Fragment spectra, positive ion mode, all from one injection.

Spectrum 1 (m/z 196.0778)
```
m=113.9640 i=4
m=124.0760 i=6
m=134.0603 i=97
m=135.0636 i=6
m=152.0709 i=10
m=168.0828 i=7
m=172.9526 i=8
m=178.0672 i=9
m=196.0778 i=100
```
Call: Unknown. Elutes at 16 s.

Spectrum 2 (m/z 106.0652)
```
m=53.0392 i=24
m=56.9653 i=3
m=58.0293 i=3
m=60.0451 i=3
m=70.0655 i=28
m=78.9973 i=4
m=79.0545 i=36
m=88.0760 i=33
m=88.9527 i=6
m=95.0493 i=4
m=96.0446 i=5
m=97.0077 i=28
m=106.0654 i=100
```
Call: Tentative composition C7H8N+. Elutes at 17 s.

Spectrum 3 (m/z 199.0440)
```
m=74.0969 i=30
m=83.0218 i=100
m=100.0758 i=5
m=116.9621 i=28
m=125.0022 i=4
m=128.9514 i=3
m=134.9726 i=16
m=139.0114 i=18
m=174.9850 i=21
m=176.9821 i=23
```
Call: Tentatively Allantoic acid, NC(=O)NC(NC(N)=O)C(=O)O (C4H8N4O4, [M+Na]+). The call may need more than this one scan. Elutes at 16 s.
Peaks: 139.0114: C3H4N2NaO3+ (loss of CH4N2O)
Ranked candidates for C4H8N4O4 [M+Na]+: Allantoic acid, NC(=O)NC(NC(N)=O)C(=O)O 61%; not listed 39%

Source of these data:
MS platform: Q Exactive
Run details: material: Sigma chemical standard mixture; method: C18 reversed-phase UHPLC, Q Exactive, LC-MS/MS; run type: standard
Data set: ONR - Primary - Standards
Repository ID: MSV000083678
